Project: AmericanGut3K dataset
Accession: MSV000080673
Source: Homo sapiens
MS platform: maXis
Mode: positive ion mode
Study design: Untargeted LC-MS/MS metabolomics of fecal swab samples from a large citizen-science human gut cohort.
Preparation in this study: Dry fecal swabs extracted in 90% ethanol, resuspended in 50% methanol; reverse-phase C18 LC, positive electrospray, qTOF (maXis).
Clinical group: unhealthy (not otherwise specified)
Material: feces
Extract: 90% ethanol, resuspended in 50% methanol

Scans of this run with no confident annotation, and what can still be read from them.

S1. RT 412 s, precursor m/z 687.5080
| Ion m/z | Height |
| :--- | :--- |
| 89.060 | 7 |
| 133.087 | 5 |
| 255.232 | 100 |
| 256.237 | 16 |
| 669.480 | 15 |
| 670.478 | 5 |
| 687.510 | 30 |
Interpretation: Tentative composition C35H73O12+. The selected precursor is its M+2 isotope peak.

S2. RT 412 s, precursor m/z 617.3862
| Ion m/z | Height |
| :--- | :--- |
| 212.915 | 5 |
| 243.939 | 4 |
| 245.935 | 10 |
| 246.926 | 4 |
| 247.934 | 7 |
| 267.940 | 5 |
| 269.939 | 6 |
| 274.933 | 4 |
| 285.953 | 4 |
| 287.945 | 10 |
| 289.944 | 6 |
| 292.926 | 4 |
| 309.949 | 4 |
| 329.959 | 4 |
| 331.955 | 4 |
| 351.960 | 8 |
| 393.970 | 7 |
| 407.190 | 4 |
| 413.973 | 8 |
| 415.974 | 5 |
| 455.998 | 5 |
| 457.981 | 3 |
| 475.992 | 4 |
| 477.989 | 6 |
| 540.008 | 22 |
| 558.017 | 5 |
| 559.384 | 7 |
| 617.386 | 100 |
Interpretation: Tentative composition C30H58NaO11+. A better scan would help confirm this.

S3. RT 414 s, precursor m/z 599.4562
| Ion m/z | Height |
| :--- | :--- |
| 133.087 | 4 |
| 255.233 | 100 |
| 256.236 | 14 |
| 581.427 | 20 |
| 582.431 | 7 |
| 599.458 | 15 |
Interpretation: Tentative composition C31H65O10+. The selected precursor is its M+2 isotope peak.

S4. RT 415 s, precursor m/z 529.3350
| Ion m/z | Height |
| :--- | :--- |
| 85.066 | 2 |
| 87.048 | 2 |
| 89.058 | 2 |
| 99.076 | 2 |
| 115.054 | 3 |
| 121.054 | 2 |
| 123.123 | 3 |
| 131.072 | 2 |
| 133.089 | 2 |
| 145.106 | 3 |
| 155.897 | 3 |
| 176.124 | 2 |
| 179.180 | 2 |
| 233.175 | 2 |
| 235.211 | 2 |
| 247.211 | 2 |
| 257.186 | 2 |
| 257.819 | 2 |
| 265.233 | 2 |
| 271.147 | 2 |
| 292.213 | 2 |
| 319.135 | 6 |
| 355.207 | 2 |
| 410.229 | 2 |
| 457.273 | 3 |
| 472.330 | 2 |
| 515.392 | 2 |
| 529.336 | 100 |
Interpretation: The ion is C26H50NaO9+. A better scan would help confirm this.

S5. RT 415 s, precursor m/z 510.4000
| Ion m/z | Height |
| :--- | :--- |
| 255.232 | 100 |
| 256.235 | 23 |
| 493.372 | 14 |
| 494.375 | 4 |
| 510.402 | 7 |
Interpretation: Tentatively CCCCCCCCCCCCCC(=O)OCCOCCOCCOCCOCCOCCO or a related isomer (C26H52O8, [M+NH4]+).
Ranked candidates for C26H52O8 [M+NH4]+: 0.60 CCCCCCCCCCCCCC(=O)OCCOCCOCCOCCOCCOCCO; 0.40 not listed
Peaks: m/z 510.402 precursor; m/z 493.372 C26H53O8+ (NH3 lost); m/z 255.232 C16H31O2+

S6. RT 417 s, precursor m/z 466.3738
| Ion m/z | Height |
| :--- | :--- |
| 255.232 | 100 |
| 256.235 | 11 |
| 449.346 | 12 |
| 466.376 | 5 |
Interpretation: Tentatively CCCCCCCCCCCCCC(=O)OCCOCCOCCOCCOCCO or a related isomer (C24H48O7, [M+NH4]+).
Ranked candidates for C24H48O7 [M+NH4]+: 0.67 CCCCCCCCCCCCCC(=O)OCCOCCOCCOCCOCCO; 0.33 not listed
Peaks: m/z 466.376 precursor; m/z 449.346 C24H49O7+ (NH3 lost); m/z 255.232 C16H31O2+

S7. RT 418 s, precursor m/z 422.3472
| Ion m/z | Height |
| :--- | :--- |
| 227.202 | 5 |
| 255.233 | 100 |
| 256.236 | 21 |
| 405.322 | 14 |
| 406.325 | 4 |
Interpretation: The ion is C22H48NO6+. Much of the strong signal is not assigned to this ion.

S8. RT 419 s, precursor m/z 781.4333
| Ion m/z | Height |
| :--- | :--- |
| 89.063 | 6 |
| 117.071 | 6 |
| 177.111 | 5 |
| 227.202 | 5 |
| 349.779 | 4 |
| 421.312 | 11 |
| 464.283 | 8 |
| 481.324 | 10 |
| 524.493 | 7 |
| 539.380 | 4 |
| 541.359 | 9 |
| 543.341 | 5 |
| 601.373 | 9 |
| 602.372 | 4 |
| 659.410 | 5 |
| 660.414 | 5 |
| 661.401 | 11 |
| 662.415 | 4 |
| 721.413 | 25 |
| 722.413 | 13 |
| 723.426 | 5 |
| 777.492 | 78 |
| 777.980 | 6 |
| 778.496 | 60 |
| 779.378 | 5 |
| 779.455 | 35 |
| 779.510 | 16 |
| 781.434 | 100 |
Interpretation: Tentative composition C39H66NaO14+. A better scan would help confirm this. Much of the strong signal is not assigned to this ion.

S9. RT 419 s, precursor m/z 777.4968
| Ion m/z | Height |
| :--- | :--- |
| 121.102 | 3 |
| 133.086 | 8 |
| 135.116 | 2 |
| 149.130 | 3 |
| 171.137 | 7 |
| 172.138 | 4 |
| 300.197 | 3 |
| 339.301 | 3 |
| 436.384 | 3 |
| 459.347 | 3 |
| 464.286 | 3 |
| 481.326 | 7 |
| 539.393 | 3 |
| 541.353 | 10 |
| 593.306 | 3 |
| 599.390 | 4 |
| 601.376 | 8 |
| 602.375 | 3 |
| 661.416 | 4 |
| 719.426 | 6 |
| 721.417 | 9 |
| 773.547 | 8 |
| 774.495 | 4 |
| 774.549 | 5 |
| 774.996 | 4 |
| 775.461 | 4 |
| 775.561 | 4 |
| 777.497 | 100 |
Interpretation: Tentative composition C38H74NaO14+. A better scan would help confirm this.

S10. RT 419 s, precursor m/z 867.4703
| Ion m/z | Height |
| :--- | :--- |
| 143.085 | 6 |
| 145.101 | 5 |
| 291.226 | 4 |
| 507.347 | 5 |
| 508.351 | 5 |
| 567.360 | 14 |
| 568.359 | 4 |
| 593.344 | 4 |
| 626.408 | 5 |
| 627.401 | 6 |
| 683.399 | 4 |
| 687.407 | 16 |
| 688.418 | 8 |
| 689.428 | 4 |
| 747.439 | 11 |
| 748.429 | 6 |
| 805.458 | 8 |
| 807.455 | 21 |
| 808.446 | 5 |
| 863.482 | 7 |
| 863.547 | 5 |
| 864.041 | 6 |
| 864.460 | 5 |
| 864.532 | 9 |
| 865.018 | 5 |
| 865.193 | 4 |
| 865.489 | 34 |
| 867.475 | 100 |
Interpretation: Neutral losses: C6H12O6 to 687.407. Small ions: 145.101 C11H13+, 143.085 C11H11+.

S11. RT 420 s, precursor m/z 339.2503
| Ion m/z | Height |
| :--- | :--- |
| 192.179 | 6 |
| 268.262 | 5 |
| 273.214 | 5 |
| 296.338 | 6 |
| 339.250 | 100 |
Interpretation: Tentative composition C18H36NaO4+. A better scan would help confirm this.

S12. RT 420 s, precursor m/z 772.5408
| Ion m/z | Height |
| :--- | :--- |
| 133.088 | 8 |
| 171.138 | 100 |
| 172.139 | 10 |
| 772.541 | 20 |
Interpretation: Tentatively CCCCCCCC(=O)OCCOCCOCCOCCOCCOCCOCCOCCOCCOCCOCCOC(=O)CCCCCCC (C38H74O14, [M+NH4]+).
Ranked candidates for C38H74O14 [M+NH4]+: 0.68 CCCCCCCC(=O)OCCOCCOCCOCCOCCOCCOCCOCCOCCOCCOCCOC(=O)CCCCCCC; 0.06 CCCCCCCC(=O)OCCOCCOCCOCCOCCOCCOCCOCCOCCOCCOCCOC(=O)C(CC)CCCC; 0.04 CCCCC(CC)C(=O)OCCOCCOCCOCCOCCOCCOCCOCCOCCOCCOCCOC(=O)C(CC)CCCC; 0.22 not listed
Peaks: m/z 772.541 precursor; m/z 171.138 C10H19O2+

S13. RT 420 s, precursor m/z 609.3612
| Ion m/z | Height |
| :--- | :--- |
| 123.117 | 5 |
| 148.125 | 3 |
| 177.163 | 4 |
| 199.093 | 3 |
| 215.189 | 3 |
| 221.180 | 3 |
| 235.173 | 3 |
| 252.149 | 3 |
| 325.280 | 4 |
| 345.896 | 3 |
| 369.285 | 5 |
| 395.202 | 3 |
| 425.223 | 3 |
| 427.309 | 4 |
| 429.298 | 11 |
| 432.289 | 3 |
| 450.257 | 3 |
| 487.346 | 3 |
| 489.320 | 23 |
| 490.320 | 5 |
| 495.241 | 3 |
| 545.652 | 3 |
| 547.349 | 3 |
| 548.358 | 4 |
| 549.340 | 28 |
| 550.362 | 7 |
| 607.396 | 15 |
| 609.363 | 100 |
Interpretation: Neutral losses: C2H4O2 to 549.340, C6H12O6 to 429.298. Small ions: 123.117 C9H15+.

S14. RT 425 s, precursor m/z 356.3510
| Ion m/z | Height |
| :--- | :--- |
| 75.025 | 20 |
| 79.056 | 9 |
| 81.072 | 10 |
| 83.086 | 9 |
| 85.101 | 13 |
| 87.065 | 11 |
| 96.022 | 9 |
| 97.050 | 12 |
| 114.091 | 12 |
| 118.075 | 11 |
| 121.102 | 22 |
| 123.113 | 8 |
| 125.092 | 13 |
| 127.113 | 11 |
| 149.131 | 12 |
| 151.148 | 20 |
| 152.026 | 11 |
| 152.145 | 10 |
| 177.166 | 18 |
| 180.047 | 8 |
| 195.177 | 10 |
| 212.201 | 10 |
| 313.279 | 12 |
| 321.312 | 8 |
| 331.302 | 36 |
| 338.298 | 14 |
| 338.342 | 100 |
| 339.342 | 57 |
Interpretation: The ion is C22H46NO2+. Much of the strong signal is not assigned to this ion.

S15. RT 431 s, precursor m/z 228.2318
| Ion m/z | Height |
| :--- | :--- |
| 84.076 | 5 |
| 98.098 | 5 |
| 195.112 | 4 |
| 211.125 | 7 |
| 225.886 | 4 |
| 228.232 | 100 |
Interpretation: Tentative composition C14H30NO+.

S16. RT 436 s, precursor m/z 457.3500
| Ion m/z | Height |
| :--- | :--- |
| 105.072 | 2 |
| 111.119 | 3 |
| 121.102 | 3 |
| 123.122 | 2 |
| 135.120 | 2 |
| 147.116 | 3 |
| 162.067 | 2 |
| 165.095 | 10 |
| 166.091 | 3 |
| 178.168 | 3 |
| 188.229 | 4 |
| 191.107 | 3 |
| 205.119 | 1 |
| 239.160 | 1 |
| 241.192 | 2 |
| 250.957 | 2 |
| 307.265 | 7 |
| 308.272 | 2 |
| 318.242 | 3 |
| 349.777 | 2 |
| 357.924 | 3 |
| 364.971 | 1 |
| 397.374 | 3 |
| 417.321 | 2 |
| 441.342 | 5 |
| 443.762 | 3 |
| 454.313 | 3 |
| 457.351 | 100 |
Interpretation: Tentative composition C26H49O6+. A better scan would help confirm this.

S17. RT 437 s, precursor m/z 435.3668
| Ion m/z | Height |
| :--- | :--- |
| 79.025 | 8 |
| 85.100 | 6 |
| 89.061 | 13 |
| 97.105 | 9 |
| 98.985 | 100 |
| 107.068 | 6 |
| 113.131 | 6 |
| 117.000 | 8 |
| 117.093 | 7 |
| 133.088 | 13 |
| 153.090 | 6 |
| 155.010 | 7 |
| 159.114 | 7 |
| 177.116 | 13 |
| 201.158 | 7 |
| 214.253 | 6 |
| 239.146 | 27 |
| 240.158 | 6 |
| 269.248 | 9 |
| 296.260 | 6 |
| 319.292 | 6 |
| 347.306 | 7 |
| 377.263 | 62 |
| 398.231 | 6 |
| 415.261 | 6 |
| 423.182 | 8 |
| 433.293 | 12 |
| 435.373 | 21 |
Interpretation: The ion is C24H51O6+. A better scan would help confirm this. Much of the strong signal is not assigned to this ion.

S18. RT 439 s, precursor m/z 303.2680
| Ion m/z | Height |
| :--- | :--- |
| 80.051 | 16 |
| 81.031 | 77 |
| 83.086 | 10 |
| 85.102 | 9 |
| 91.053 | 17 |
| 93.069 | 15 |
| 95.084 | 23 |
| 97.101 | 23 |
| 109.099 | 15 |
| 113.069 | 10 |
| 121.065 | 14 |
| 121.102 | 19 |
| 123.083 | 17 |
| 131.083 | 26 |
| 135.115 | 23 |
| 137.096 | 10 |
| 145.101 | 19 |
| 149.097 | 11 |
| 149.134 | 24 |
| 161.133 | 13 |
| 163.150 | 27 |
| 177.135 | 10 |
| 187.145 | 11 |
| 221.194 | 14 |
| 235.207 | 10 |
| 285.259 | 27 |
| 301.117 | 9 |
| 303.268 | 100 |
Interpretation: The ion is C21H35O+. A better scan would help confirm this.

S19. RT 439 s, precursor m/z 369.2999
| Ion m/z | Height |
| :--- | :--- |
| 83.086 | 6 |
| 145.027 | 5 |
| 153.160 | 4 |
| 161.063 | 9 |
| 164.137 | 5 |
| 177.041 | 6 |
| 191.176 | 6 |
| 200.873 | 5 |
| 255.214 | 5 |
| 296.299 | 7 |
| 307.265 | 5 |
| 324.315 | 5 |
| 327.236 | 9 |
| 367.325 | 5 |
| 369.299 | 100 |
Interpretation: Tentative composition C22H41O4+. A better scan would help confirm this.
